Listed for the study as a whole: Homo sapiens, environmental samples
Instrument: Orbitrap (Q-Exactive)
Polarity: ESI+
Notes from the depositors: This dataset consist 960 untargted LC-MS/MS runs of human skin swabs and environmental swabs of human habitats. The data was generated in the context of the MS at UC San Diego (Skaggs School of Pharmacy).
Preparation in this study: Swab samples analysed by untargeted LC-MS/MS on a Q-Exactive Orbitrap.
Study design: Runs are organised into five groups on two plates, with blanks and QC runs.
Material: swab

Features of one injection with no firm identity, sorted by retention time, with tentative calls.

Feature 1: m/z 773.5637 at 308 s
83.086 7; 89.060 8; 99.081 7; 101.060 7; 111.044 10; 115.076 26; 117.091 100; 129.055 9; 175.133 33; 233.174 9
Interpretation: [M+H]+ of C39H80O14; best candidate, uncertain: CC(O)COC(C)COC(C)COC(C)COC(C)COC(C)COC(C)COC(C)COC(C)COC(C)COC(C)COC(C)COC(C)CO. Class: Organooxygen compounds.
Candidates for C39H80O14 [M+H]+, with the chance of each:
- CC(O)COC(C)COC(C)COC(C)COC(C)COC(C)COC(C)COC(C)COC(C)COC(C)COC(C)COC(C)COC(C)CO, p=0.61
- not listed, p=0.39
Peak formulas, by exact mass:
- 83.086 = C6H11+
- 89.060 = C4H9O2+
- 99.081 = C6H11O+
- 101.060 = C5H9O2+
- 111.044 = C6H7O2+
- 115.076 = C6H11O2+
- 117.091 = C6H13O2+
- 129.055 = C6H9O3+
- 175.133 = C9H19O3+
- 233.174 = C12H25O4+

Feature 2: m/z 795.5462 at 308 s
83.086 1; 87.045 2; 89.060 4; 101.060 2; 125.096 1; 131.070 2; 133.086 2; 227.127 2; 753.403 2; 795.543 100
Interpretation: [M+Na]+ of C39H80O14; best candidate, uncertain: CC(O)COC(C)COC(C)COC(C)COC(C)COC(C)COC(C)COC(C)COC(C)COC(C)COC(C)COC(C)COC(C)CO. Class: Organooxygen compounds. Another ion of the same compound would help confirm this.
Peak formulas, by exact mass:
- 83.086 = C6H11+
- 87.045 = C4H7O2+
- 89.060 = C4H9O2+
- 101.060 = C5H9O2+
- 125.096 = C8H13O+
- 131.070 = C6H11O3+
- 227.127 = C12H19O4+
- 795.543 = C39H80NaO14+ (precursor)

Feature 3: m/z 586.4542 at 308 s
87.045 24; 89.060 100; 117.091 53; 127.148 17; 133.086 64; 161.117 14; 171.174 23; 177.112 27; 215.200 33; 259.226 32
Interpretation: [M+NH4]+ of C29H60O10; a weak lead is CCCCCCCCCCCOCCOCCOCCOCCOCCOCCOCCOCCOCCO or something close to it. A better scan would help confirm this.
Candidates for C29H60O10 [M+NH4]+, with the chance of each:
- CCCCCCCCCCCOCCOCCOCCOCCOCCOCCOCCOCCOCCO, p=0.51
- not listed, p=0.49
Peak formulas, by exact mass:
- 87.045 = C4H7O2+
- 89.060 = C4H9O2+
- 117.091 = C6H13O2+
- 127.148 = C9H19+
- 161.117 = C8H17O3+
- 171.174 = C11H23O+
- 215.200 = C13H27O2+
- 259.226 = C15H31O3+

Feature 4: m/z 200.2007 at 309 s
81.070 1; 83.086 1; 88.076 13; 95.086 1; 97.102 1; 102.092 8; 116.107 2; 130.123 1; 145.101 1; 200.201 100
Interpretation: [M+H]+ of C12H25NO; probably Dodecanamide, CCCCCCCCCCCC(N)=O or a near isomer.
Candidates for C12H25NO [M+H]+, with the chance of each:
- Dodecanamide, CCCCCCCCCCCC(N)=O, p=0.74
- not listed, p=0.26
Peak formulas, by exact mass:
- 81.070 = C6H9+
- 83.086 = C6H11+
- 88.076 = C4H10NO+
- 95.086 = C7H11+
- 97.102 = C7H13+
- 102.092 = C5H12NO+
- 116.107 = C6H14NO+
- 130.123 = C7H16NO+
- 200.201 = C12H26NO+ (precursor)

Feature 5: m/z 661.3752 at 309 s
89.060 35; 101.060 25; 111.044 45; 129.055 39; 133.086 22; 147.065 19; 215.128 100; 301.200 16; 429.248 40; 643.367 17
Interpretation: Losses from the precursor: H2O to 643.367. Formula candidates: C40H53O8+, score 0.72. If right, neutral C40H52O8, [M+H]+. Assuming C40H53O8+: fragments: 643.367 C40H51O7+, 429.248 C22H37O8+, 301.200 C16H29O5+, 215.128 C11H19O4+, 147.065 C6H11O4+, 129.055 C6H9O3+, 111.044 C6H7O2+, 101.060 C5H9O2+.

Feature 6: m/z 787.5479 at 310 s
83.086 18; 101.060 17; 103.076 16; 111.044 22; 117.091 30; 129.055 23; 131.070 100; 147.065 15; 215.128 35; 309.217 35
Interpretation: By mass alone: 117.091 C6H13O2+, 111.044 C6H7O2+, 103.076 C5H11O2+, 101.060 C5H9O2+, 83.086 C6H11+.

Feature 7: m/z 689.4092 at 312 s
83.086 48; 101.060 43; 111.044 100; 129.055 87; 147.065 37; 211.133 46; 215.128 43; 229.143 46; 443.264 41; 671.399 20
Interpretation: C35H61O13+; most likely C35H60O13 as [M+H]+. No structure assigned.
Peak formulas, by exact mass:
- 83.086 = C6H11+
- 101.060 = C5H9O2+
- 111.044 = C6H7O2+
- 129.055 = C6H9O3+
- 147.065 = C6H11O4+
- 211.133 = C12H19O3+
- 215.128 = C11H19O4+
- 229.143 = C12H21O4+
- 443.264 = C23H39O8+
- 671.399 = C35H59O12+

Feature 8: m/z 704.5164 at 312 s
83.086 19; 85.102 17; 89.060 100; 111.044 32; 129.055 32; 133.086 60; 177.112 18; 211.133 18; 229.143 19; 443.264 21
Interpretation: Tentative composition C34H74NO13+.
Candidates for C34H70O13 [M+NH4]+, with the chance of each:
- CCCCCCCCCCOCCOCCOCCOCCOCCOCCOCCOCCOCCOCCOCCOCCO, p=0.14
- not listed, p=0.86
Peak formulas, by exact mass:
- 83.086 = C6H11+
- 85.102 = C6H13+
- 89.060 = C4H9O2+
- 111.044 = C6H7O2+
- 129.055 = C6H9O3+
- 211.133 = C12H19O3+
- 229.143 = C12H21O4+

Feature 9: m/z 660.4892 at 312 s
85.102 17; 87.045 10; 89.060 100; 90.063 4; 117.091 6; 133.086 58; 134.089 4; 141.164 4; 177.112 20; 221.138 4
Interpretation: [M+NH4]+ of C32H66O12; a weak lead is CCCCCCCCCCOCCOCCOCCOCCOCCOCCOCCOCCOCCOCCOCCO or something close to it. Class: Organooxygen compounds.
Candidates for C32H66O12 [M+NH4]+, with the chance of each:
- CCCCCCCCCCOCCOCCOCCOCCOCCOCCOCCOCCOCCOCCOCCO, p=0.59
- not listed, p=0.41
Peak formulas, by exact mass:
- 85.102 = C6H13+
- 87.045 = C4H7O2+
- 89.060 = C4H9O2+
- 117.091 = C6H13O2+
- 221.138 = C10H21O5+

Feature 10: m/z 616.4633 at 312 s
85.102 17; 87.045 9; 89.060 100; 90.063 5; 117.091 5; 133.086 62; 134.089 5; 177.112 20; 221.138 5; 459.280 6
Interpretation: [M+NH4]+ of C30H62O11; a weak lead is CCCCCCCCCCOCCOCCOCCOCCOCCOCCOCCOCCOCCOCCO or something close to it.
Candidates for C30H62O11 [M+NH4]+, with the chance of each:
- CCCCCCCCCCOCCOCCOCCOCCOCCOCCOCCOCCOCCOCCO, p=0.60
- not listed, p=0.40
Peak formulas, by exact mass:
- 85.102 = C6H13+
- 87.045 = C4H7O2+
- 89.060 = C4H9O2+
- 117.091 = C6H13O2+
- 221.138 = C10H21O5+
- 459.280 = C20H43O11+

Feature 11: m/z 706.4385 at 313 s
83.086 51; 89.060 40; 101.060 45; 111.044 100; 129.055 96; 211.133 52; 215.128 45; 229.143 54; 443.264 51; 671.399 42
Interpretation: Tentative composition C35H64NO13+. Another ion of the same compound would help confirm this.
Peak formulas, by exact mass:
- 83.086 = C6H11+
- 89.060 = C4H9O2+
- 101.060 = C5H9O2+
- 111.044 = C6H7O2+
- 129.055 = C6H9O3+
- 211.133 = C12H19O3+
- 215.128 = C11H19O4+
- 229.143 = C12H21O4+
- 443.264 = C23H39O8+
- 671.399 = C35H59O12+

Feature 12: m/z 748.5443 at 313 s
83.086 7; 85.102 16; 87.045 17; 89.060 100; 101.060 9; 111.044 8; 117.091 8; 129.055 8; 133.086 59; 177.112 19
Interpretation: C36H78NO14+; most likely C36H74O14 as [M+NH4]+. No structure assigned. A better scan would help confirm this.
Candidates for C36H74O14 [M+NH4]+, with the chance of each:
- CCCCCCCCCCOCCOCCOCCOCCOCCOCCOCCOCCOCCOCCOCCOCCOCCO, p=0.24
- not listed, p=0.76
Peak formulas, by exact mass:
- 83.086 = C6H11+
- 85.102 = C6H13+
- 87.045 = C4H7O2+
- 89.060 = C4H9O2+
- 101.060 = C5H9O2+
- 111.044 = C6H7O2+
- 117.091 = C6H13O2+
- 129.055 = C6H9O3+

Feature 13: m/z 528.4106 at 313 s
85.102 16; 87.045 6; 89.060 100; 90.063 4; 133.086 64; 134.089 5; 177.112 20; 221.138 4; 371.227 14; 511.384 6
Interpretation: [M+NH4]+ of C26H54O9; a weak lead is CCCCCCCCCCOCCOCCOCCOCCOCCOCCOCCOCCO or something close to it.
Candidates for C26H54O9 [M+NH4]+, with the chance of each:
- CCCCCCCCCCOCCOCCOCCOCCOCCOCCOCCOCCO, p=0.57
- not listed, p=0.43
Peak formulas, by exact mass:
- 85.102 = C6H13+
- 87.045 = C4H7O2+
- 89.060 = C4H9O2+
- 371.227 = C16H35O9+
- 511.384 = C26H55O9+

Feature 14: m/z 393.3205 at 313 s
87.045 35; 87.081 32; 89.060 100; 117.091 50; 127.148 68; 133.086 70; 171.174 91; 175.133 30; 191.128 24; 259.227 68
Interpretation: Tentative composition C21H45O6+.
Peak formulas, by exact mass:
- 87.045 = C4H7O2+
- 87.081 = C5H11O+
- 117.091 = C6H13O2+
- 127.148 = C9H19+
- 171.174 = C11H23O+
- 175.133 = C9H19O3+
- 191.128 = C9H19O4+
- 259.227 = C15H31O3+

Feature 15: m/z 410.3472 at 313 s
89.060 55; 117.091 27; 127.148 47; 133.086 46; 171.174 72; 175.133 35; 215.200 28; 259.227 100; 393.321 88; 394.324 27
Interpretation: C21H48NO6+; most likely C21H44O6 as [M+NH4]+. No structure assigned. Class: Organooxygen compounds.
Peak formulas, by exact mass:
- 117.091 = C6H13O2+
- 127.148 = C9H19+
- 171.174 = C11H23O+
- 175.133 = C9H19O3+
- 215.200 = C13H27O2+
- 393.321 = C21H45O6+

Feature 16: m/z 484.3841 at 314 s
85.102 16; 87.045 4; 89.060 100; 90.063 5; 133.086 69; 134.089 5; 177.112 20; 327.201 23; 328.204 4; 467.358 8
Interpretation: [M+NH4]+ of C24H50O8; a weak lead is CCCCCCCCCCOCCOCCOCCOCCOCCOCCOCCO or something close to it. Class: Organooxygen compounds.
Candidates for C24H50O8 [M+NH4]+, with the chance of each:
- CCCCCCCCCCOCCOCCOCCOCCOCCOCCOCCO, p=0.51
- not listed, p=0.49
Peak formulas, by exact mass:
- 85.102 = C6H13+
- 87.045 = C4H7O2+
- 89.060 = C4H9O2+
- 327.201 = C14H31O8+
- 467.358 = C24H51O8+

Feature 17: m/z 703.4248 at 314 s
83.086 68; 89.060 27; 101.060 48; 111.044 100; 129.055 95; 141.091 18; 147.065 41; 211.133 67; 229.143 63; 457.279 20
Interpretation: Tentative composition C36H63O13+. Another ion of the same compound would help confirm this.
Peak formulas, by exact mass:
- 83.086 = C6H11+
- 89.060 = C4H9O2+
- 101.060 = C5H9O2+
- 111.044 = C6H7O2+
- 129.055 = C6H9O3+
- 141.091 = C8H13O2+
- 147.065 = C6H11O4+
- 211.133 = C12H19O3+
- 229.143 = C12H21O4+
- 457.279 = C24H41O8+

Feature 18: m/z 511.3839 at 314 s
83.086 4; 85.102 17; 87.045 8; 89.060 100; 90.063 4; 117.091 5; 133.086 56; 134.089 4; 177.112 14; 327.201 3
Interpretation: Tentative composition C26H55O9+.
Candidates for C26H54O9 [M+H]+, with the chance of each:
- CCCCCCCCCCOCCOCCOCCOCCOCCOCCOCCOCCO, p=0.32
- CC(C)CCCCCCCOCCOCCOCCOCCOCCOCCOCCOCCO, p=0.03
- not listed, p=0.65
Peak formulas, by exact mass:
- 85.102 = C6H13+
- 87.045 = C4H7O2+
- 89.060 = C4H9O2+
- 117.091 = C6H13O2+

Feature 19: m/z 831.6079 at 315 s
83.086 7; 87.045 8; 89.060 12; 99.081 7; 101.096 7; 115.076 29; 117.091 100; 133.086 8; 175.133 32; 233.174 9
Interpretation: [M+H]+ of C42H86O15; best candidate, uncertain: CC(O)COC(C)COC(C)COC(C)COC(C)COC(C)COC(C)COC(C)COC(C)COC(C)COC(C)COC(C)COC(C)COC(C)CO. Class: Organooxygen compounds. A better scan would help confirm this.
Candidates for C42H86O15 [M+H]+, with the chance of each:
- CC(O)COC(C)COC(C)COC(C)COC(C)COC(C)COC(C)COC(C)COC(C)COC(C)COC(C)COC(C)COC(C)COC(C)CO, p=0.65
- OCCCOCCCOCCCOCCCOCCCOCCCOCCCOCCCOCCCOCCCOCCCOCCCOCCCOCCCO, p=0.03
- not listed, p=0.32
Peak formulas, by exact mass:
- 83.086 = C6H11+
- 87.045 = C4H7O2+
- 89.060 = C4H9O2+
- 99.081 = C6H11O+
- 101.096 = C6H13O+
- 115.076 = C6H11O2+
- 117.091 = C6H13O2+
- 175.133 = C9H19O3+
- 233.174 = C12H25O4+

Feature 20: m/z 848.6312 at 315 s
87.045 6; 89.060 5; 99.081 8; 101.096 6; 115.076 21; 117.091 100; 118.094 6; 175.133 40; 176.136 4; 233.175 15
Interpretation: Likely CC(O)COC(C)COC(C)COC(C)COC(C)COC(C)COC(C)COC(C)COC(C)COC(C)COC(C)COC(C)COC(C)COC(C)CO (C42H86O15, [M+NH4]+). Class: Organooxygen compounds.
Candidates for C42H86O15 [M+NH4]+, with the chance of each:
- CC(O)COC(C)COC(C)COC(C)COC(C)COC(C)COC(C)COC(C)COC(C)COC(C)COC(C)COC(C)COC(C)COC(C)CO, p=0.78
- not listed, p=0.22
Peak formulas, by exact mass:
- 87.045 = C4H7O2+
- 89.060 = C4H9O2+ (*COC(C)CO)
- 99.081 = C6H11O+
- 101.096 = C6H13O+
- 115.076 = C6H11O2+
- 117.091 = C6H13O2+
- 175.133 = C9H19O3+
- 233.175 = C12H25O4+

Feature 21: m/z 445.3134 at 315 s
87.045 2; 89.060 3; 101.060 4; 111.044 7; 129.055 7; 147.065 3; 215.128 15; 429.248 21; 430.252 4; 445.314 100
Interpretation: C22H46NaO7+; most likely C22H46O7 as [M+Na]+. No structure assigned. Class: Organooxygen compounds. Another ion of the same compound would help confirm this.
Peak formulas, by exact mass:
- 87.045 = C4H7O2+
- 89.060 = C4H9O2+
- 101.060 = C5H9O2+
- 111.044 = C6H7O2+
- 129.055 = C6H9O3+
- 147.065 = C6H11O4+
- 215.128 = C11H19O4+
- 445.314 = C22H46NaO7+ (precursor)

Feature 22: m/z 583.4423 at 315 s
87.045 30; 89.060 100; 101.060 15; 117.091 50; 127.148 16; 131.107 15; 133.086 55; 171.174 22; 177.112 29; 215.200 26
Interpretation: [M+H]+ of C30H62O10; probably Polidocanol, CCCCCCCCCCCCOCCOCCOCCOCCOCCOCCOCCOCCOCCO or a near isomer. A better scan would help confirm this.
Candidates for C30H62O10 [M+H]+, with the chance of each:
- Polidocanol, CCCCCCCCCCCCOCCOCCOCCOCCOCCOCCOCCOCCOCCO, p=0.71
- not listed, p=0.29
Peak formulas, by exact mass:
- 87.045 = C4H7O2+
- 89.060 = C4H9O2+
- 101.060 = C5H9O2+
- 117.091 = C6H13O2+
- 127.148 = C9H19+
- 131.107 = C7H15O2+
- 171.174 = C11H23O+
- 215.200 = C13H27O2+

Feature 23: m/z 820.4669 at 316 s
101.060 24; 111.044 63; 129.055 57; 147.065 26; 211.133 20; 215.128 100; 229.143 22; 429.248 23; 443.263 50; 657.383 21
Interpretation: Tentative composition C40H70NO16+.
Peak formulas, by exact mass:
- 101.060 = C5H9O2+
- 111.044 = C6H7O2+
- 129.055 = C6H9O3+
- 147.065 = C6H11O4+
- 211.133 = C12H19O3+
- 215.128 = C11H19O4+
- 229.143 = C12H21O4+
- 429.248 = C22H37O8+
- 443.263 = C23H39O8+
- 657.383 = C34H57O12+

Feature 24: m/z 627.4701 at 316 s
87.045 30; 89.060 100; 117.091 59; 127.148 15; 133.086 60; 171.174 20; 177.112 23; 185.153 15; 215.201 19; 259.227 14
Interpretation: Tentative composition C32H67O11+. Another ion of the same compound would help confirm this.
Peak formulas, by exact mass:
- 87.045 = C4H7O2+
- 89.060 = C4H9O2+
- 117.091 = C6H13O2+
- 127.148 = C9H19+
- 171.174 = C11H23O+
- 185.153 = C11H21O2+
- 215.201 = C13H27O2+
- 259.227 = C15H31O3+

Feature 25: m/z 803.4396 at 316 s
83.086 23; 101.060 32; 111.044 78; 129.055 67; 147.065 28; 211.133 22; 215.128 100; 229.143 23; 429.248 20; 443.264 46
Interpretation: By mass alone: 111.044 C6H7O2+, 101.060 C5H9O2+, 83.086 C6H11+.

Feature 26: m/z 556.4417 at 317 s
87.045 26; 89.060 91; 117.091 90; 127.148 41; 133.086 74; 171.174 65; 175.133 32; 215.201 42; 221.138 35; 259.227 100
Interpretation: [M+NH4]+ of C28H58O9; a weak lead is Octaethylene glycol monododecyl ether, CCCCCCCCCCCCOCCOCCOCCOCCOCCOCCOCCOCCO or something close to it. Class: Organooxygen compounds.
Peak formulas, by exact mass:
- 87.045 = C4H7O2+
- 89.060 = C4H9O2+
- 117.091 = C6H13O2+
- 127.148 = C9H19+
- 171.174 = C11H23O+
- 175.133 = C9H19O3+
- 215.201 = C13H27O2+
- 221.138 = C10H21O5+
- 259.227 = C15H31O3+

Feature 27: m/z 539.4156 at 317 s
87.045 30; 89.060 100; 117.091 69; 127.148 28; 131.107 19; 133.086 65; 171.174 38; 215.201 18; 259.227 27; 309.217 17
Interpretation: [M+H]+ of C28H58O9; a weak lead is Octaethylene glycol monododecyl ether, CCCCCCCCCCCCOCCOCCOCCOCCOCCOCCOCCOCCO or something close to it. A better scan would help confirm this.
Candidates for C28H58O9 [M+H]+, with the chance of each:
- Octaethylene glycol monododecyl ether, CCCCCCCCCCCCOCCOCCOCCOCCOCCOCCOCCOCCO, p=0.70
- not listed, p=0.30
Peak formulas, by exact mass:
- 87.045 = C4H7O2+
- 89.060 = C4H9O2+
- 117.091 = C6H13O2+
- 127.148 = C9H19+
- 131.107 = C7H15O2+
- 171.174 = C11H23O+
- 215.201 = C13H27O2+
- 259.227 = C15H31O3+

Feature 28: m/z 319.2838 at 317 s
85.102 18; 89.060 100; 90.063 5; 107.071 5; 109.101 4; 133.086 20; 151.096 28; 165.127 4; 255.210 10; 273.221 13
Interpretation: [M+H]+ of C18H38O4; probably Triethylene Glycol Monododecyl Ether, CCCCCCCCCCCCOCCOCCOCCO or a near isomer. Class: Organooxygen compounds.
Candidates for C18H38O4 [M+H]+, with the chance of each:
- Triethylene Glycol Monododecyl Ether, CCCCCCCCCCCCOCCOCCOCCO, p=0.77
- not listed, p=0.23
Peak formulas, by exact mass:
- 85.102 = C6H13+
- 107.071 = C4H11O3+
- 109.101 = C8H13+
- 151.096 = C6H15O4+
- 165.127 = C11H17O+

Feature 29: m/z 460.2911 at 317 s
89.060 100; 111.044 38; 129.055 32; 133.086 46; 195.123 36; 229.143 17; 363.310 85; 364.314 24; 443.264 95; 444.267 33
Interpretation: C23H42NO8+; most likely C23H38O8 as [M+NH4]+. No structure assigned.
Candidates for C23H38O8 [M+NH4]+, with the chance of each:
- CC1(C)COC(=O)CCCCC(=O)OCCCCCCOC(=O)CCCCC(=O)OC1, p=0.10
- not listed, p=0.90
Peak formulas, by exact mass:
- 89.060 = C4H9O2+
- 111.044 = C6H7O2+
- 129.055 = C6H9O3+
- 195.123 = C8H19O5+
- 229.143 = C12H21O4+
- 443.264 = C23H39O8+

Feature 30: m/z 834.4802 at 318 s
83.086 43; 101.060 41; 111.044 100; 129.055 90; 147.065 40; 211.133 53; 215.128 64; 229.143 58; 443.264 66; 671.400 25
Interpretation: Tentative composition C41H72NO16+.
Peak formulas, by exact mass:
- 83.086 = C6H11+
- 101.060 = C5H9O2+
- 111.044 = C6H7O2+
- 129.055 = C6H9O3+
- 147.065 = C6H11O4+
- 211.133 = C12H19O3+
- 215.128 = C11H19O4+
- 229.143 = C12H21O4+
- 443.264 = C23H39O8+
- 671.400 = C35H59O12+

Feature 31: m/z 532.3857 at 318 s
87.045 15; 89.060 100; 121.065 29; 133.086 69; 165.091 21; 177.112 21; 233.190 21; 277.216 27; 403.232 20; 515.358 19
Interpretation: Likely CC(C)(C)CC(C)(C)c1ccc(OCCOCCOCCOCCOCCOCCOCCO)cc1 (C28H50O8, [M+NH4]+). Class: Benzene and substituted derivatives.
Candidates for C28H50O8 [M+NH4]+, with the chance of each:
- CC(C)(C)CC(C)(C)c1ccc(OCCOCCOCCOCCOCCOCCOCCO)cc1, p=0.76
- not listed, p=0.24
Peak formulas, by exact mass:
- 87.045 = C4H7O2+
- 121.065 = C8H9O+
- 165.091 = C10H13O2+
- 233.190 = C16H25O+ (*CCOc1ccc(C(C)(C)CC(C)(C)C)cc1)
- 277.216 = C18H29O2+ (*CCOCCOc1ccc(C(C)(C)CC(C)(C)C)cc1)
- 403.232 = C20H35O8+ (*c1ccc(OCCOCCOCCOCCOCCOCCOCCO)cc1)
- 515.358 = C28H51O8+

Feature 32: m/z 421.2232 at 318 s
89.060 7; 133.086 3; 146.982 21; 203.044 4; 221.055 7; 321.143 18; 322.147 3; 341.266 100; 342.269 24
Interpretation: Losses from the precursor: SO3 to 341.266. By mass alone: 89.060 C4H9O2+.

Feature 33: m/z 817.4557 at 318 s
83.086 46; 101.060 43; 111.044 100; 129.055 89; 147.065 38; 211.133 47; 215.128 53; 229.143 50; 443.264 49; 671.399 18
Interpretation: Losses from the precursor: C6H10O4 to 671.399. By mass alone: 111.044 C6H7O2+, 101.060 C5H9O2+, 83.086 C6H11+.

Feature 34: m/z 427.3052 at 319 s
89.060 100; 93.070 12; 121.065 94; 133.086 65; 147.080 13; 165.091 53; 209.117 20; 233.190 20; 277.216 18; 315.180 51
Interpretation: Likely CC(C)(C)CC(C)(C)c1ccc(OCCOCCOCCOCCOCCO)cc1 (C24H42O6, [M+H]+). Class: Benzene and substituted derivatives.
Candidates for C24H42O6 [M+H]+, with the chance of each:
- CC(C)(C)CC(C)(C)c1ccc(OCCOCCOCCOCCOCCO)cc1, p=0.71
- not listed, p=0.29
Peak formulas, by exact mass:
- 93.070 = C7H9+
- 121.065 = C8H9O+
- 147.080 = C10H11O+
- 165.091 = C10H13O2+
- 209.117 = C12H17O3+
- 233.190 = C16H25O+ (*CCOc1ccc(C(C)(C)CC(C)(C)C)cc1)
- 277.216 = C18H29O2+ (*CCOCCOc1ccc(C(C)(C)CC(C)(C)C)cc1)
- 315.180 = C16H27O6+ (*c1ccc(OCCOCCOCCOCCOCCO)cc1)
